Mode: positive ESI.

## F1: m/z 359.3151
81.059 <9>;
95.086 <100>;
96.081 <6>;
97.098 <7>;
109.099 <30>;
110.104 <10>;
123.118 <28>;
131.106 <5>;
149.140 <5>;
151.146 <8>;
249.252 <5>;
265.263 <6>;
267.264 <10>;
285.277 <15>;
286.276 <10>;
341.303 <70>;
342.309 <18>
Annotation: Likely the lipid MG 18:0 (C21H42O4, [M+H]+). Elutes at 506 s.
Peaks: m/z 95.086 C7H11+; m/z 109.099 C8H13+; m/z 123.118 C9H15+; m/z 131.106 C7H15O2+; m/z 151.146 C11H19+; m/z 267.264 C18H35O+ loss of C3H8O3; m/z 285.277 C18H37O2+ loss of C3H6O2; m/z 341.303 C21H41O3+ loss of H2O

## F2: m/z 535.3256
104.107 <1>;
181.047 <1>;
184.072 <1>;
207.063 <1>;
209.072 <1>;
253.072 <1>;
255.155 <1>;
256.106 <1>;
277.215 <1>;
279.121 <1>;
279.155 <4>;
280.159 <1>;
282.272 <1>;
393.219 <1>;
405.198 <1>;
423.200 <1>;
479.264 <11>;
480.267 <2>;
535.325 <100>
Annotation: Tentative composition C28H48NaO8+. This ion alone may not settle the call. Elutes at 509 s.
Peaks: m/z 253.072 C12H13O6+; m/z 393.219 C20H34NaO6+ loss of C8H14O2; m/z 423.200 C20H32NaO8+ loss of C8H16; m/z 479.264 C24H40NaO8+ loss of C4H8; m/z 535.325 precursor

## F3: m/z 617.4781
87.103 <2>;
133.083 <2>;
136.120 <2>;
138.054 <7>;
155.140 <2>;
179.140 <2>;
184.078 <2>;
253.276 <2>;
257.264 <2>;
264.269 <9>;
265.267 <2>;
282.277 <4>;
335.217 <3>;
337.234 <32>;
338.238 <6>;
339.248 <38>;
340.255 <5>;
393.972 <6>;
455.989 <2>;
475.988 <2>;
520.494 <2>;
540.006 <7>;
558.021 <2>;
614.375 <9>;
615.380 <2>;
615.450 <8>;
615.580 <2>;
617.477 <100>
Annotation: Likely formula C36H66O6 ([M+Na]+, ion C36H66NaO6+). This scan alone may not settle the call. Elutes at 532 s.
Peaks: m/z 179.140 C10H20NaO+; m/z 617.477 precursor

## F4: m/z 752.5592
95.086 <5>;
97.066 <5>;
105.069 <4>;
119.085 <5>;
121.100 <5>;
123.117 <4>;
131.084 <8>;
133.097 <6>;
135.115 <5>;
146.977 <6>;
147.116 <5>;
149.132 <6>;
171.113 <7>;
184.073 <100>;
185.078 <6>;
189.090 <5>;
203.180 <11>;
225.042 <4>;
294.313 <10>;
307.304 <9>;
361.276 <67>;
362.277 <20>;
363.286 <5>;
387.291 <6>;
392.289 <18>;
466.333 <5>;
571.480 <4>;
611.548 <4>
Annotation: Likely formula C43H78NO7P ([M+H]+, ion C43H79NO7P+). Elutes at 537 s.
Peaks: m/z 95.086 C7H11+; m/z 97.066 C6H9O+; m/z 105.069 C8H9+; m/z 119.085 C9H11+; m/z 121.100 C9H13+; m/z 123.117 C9H15+; m/z 131.084 C10H11+; m/z 135.115 C10H15+; m/z 147.116 C11H15+; m/z 149.132 C11H17+; m/z 189.090 C12H13O2+; m/z 203.180 C15H23+; m/z 294.313 C20H40N+; m/z 363.286 C23H39O3+; m/z 466.333 C23H49NO6P+; m/z 611.548 C38H76O3P+ loss of C5H3NO4

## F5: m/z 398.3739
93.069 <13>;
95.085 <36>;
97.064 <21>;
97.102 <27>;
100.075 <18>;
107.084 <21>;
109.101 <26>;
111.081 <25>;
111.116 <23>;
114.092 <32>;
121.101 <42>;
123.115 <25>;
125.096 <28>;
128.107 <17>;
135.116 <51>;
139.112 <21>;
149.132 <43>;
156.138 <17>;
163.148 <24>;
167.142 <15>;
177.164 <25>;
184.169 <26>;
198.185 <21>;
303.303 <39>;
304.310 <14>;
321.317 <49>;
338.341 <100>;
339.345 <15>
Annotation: Small ions: 163.148 C12H19+, 149.132 C11H17+, 121.101 C9H13+, 111.116 C8H15+, 97.102 C7H13+. Formula candidates: C23H48N3O2+, score 0.34. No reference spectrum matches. Elutes at 546 s.

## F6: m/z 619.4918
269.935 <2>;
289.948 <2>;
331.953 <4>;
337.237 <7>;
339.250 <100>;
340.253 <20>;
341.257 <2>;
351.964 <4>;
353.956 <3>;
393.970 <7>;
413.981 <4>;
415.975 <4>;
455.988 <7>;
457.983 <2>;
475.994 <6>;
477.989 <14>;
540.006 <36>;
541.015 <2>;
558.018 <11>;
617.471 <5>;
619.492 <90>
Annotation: Likely formula C36H68O6 ([M+Na]+, ion C36H68NaO6+). This ion alone may not settle the call. Elutes at 549 s.

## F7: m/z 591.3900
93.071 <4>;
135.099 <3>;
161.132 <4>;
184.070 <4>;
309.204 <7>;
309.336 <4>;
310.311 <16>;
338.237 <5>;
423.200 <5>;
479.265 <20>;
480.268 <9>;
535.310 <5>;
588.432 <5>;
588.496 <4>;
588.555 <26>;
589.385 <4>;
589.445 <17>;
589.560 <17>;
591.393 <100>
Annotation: Small ions: 135.099 C6H15O3+, 93.071 C7H9+. No formula scored well. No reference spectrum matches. Elutes at 557 s.

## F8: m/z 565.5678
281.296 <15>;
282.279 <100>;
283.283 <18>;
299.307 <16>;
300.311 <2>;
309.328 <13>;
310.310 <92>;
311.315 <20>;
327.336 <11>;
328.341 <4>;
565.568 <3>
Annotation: Likely N-[2-(hexadecanoylamino)ethyl]octadecanamide, CCCCCCCCCCCCCCCCCC(=O)NCCNC(=O)CCCCCCCCCCCCCCC or a close isomer (C36H72N2O2, [M+H]+). Class: Fatty Acyls. Elutes at 564 s.
Structure candidates for C36H72N2O2 [M+H]+, most likely first: N-[2-(hexadecanoylamino)ethyl]octadecanamide, CCCCCCCCCCCCCCCCCC(=O)NCCNC(=O)CCCCCCCCCCCCCCC: 0.73; something else: 0.27
Peaks: m/z 281.296 C18H37N2+; m/z 282.279 C18H36NO+; m/z 299.307 C18H39N2O+; m/z 309.328 C20H41N2+; m/z 310.310 C20H40NO+; m/z 327.336 C20H43N2O+; m/z 565.568 precursor

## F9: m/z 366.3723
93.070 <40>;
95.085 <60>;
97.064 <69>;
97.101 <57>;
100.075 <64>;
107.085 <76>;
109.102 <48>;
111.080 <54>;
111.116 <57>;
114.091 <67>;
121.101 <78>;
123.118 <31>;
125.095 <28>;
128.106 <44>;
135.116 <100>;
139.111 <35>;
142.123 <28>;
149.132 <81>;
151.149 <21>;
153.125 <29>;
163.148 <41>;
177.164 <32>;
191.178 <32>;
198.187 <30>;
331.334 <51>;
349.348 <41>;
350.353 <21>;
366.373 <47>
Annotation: Tentatively the lipid FA 24:1 amide (C24H47NO, [M+H]+). Elutes at 580 s.
Peaks: m/z 93.070 C7H9+; m/z 95.085 C7H11+; m/z 97.064 C6H9O+; m/z 97.101 C7H13+; m/z 100.075 C5H10NO+; m/z 107.085 C8H11+; m/z 109.102 C8H13+; m/z 111.080 C7H11O+; m/z 111.116 C8H15+; m/z 114.091 C6H12NO+; m/z 121.101 C9H13+; m/z 123.118 C9H15+; m/z 125.095 C8H13O+; m/z 128.106 C7H14NO+; m/z 135.116 C10H15+; m/z 139.111 C9H15O+; m/z 142.123 C8H16NO+; m/z 149.132 C11H17+; m/z 151.149 C11H19+; m/z 153.125 C10H17O+; m/z 163.148 C12H19+; m/z 177.164 C13H21+ loss of C11H27NO; m/z 191.178 C14H23+ loss of C10H25NO; m/z 198.187 C12H24NO+ loss of C12H24; m/z 331.334 C24H43+ loss of H2O + NH3; m/z 349.348 C24H45O+ loss of NH3; m/z 366.373 precursor

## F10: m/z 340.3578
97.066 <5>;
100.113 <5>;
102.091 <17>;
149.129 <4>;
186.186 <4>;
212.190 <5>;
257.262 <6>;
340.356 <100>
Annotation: Ion formula C22H46NO+; adduct and structure open. This scan alone may not settle the call. Elutes at 583 s.
Structure candidates for C22H45NO [M+H]+, most likely first: N-nonyltridecanamide, CCCCCCCCCCCCC(=O)NCCCCCCCCC: 0.18; Docosanamide, CCCCCCCCCCCCCCCCCCCCCC(N)=O: 0.16; N-butyloctadecanamide, CCCCCCCCCCCCCCCCCC(=O)NCCCC: 0.14; N-ethylicosanamide, CCCCCCCCCCCCCCCCCCCC(=O)NCC: 0.05; something else: 0.47
Peaks: m/z 100.113 C6H14N+; m/z 102.091 C5H12NO+; m/z 186.186 C11H24NO+ loss of C11H22; m/z 340.356 precursor

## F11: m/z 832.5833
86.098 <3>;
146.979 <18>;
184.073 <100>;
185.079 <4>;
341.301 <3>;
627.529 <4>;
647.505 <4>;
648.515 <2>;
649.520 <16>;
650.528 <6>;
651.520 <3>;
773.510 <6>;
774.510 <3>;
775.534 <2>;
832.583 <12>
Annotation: Tentative composition C46H84NNaO8P+. Elutes at 587 s.
Peaks: m/z 773.510 C43H75NaO8P+ loss of C3H9N; m/z 832.583 precursor

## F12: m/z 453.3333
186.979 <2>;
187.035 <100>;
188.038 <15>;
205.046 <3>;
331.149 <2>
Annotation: Tentative composition C28H46NaO3+. Elutes at 588 s.
Structure candidates for C28H46O3 [M+Na]+, most likely first: Cc1c(O)cc2c(c1C=O)OC(C)(CCCC(C)CCCC(C)CCCC(C)C)CC2: 0.11; Cc1cc(O)c(C=O)c2c1OC(C)(CCCC(C)CCCC(C)CCCC(C)C)CC2: 0.10; CC(=O)c1c(O)ccc2c1OC(C)(CCCC(C)CCCC(C)CCCC(C)C)CC2: 0.06; CC(=O)c1cc2c(cc1O)OC(C)(CCCC(C)CCCC(C)CCCC(C)C)CC2: 0.04; something else: 0.69
Peaks: m/z 187.035 C9H8NaO3+

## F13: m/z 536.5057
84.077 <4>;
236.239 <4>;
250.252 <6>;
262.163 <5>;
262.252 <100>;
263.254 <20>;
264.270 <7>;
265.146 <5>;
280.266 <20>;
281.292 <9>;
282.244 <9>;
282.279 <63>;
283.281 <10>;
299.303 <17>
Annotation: Tentatively the lipid Cer 34:2;O2 (C34H65NO3, [M+H]+). Elutes at 602 s.
Peaks: m/z 236.239 C16H30N+; m/z 250.252 C17H32N+; m/z 262.252 C18H32N+; m/z 264.270 C18H34N+; m/z 282.244 C17H32NO2+; m/z 282.279 C18H36NO+

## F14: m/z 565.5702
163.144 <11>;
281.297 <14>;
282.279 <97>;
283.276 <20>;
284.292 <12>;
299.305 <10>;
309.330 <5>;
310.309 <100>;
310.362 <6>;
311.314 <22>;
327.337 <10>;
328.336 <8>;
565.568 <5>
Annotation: Likely N-[2-(hexadecanoylamino)ethyl]octadecanamide, CCCCCCCCCCCCCCCCCC(=O)NCCNC(=O)CCCCCCCCCCCCCCC or a close isomer (C36H72N2O2, [M+H]+). Elutes at 603 s.
Structure candidates for C36H72N2O2 [M+H]+, most likely first: N-[2-(hexadecanoylamino)ethyl]octadecanamide, CCCCCCCCCCCCCCCCCC(=O)NCCNC(=O)CCCCCCCCCCCCCCC: 0.73; something else: 0.27
Peaks: m/z 163.144 C7H19N2O2+; m/z 281.297 C18H37N2+; m/z 282.279 C18H36NO+; m/z 283.276 C17H35N2O+; m/z 284.292 C18H38NO+; m/z 299.305 C18H39N2O+; m/z 310.309 C20H40NO+; m/z 327.337 C20H43N2O+; m/z 565.568 precursor

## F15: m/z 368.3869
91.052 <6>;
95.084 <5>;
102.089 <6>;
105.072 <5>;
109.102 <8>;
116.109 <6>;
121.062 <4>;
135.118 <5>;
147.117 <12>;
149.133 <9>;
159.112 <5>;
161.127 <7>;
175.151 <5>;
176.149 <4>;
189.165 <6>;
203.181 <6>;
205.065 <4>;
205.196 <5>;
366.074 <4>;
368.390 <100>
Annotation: Tentative composition C24H50NO+. The call may need more than this one scan. Elutes at 613 s.

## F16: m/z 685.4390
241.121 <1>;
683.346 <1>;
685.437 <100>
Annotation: Ion formula C42H63NaO4P+; adduct and structure open. This ion alone may not settle the call. Elutes at 639 s.

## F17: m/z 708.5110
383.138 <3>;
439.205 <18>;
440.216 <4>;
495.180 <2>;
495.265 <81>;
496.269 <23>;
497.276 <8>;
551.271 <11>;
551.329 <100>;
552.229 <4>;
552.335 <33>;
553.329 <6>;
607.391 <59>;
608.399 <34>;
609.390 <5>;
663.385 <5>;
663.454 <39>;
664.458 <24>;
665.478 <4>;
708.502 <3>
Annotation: Neutral losses: C2H7N to 663.454. Formula candidates: C37H75NO9P+, score 0.09. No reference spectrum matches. Elutes at 641 s.

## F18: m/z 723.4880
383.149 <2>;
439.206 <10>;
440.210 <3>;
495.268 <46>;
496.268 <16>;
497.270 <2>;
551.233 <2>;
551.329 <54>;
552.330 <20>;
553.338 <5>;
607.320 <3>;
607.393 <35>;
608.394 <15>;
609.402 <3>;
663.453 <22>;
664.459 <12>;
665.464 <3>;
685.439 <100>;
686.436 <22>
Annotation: Tentative composition C39H73NaO8P+. This ion alone may not settle the call. Much of the strong signal is not assigned to this ion. Elutes at 641 s.

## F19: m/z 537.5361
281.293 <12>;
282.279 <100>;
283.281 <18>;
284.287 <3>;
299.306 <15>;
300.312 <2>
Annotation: Tentatively N-[2-(hexadecanoylamino)ethyl]hexadecanamide, CCCCCCCCCCCCCCCC(=O)NCCNC(=O)CCCCCCCCCCCCCCC or a related isomer (C34H68N2O2, [M+H]+). Class: Fatty Acyls. Elutes at 678 s.
Structure candidates for C34H68N2O2 [M+H]+, most likely first: N-[2-(hexadecanoylamino)ethyl]hexadecanamide, CCCCCCCCCCCCCCCC(=O)NCCNC(=O)CCCCCCCCCCCCCCC: 0.68; something else: 0.32
Peaks: m/z 281.293 C18H37N2+; m/z 282.279 C18H36NO+; m/z 299.306 C18H39N2O+

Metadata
Species: Homo sapiens
Instrument: maXis
Material: plasma
Title: S aureus infection biomarkers
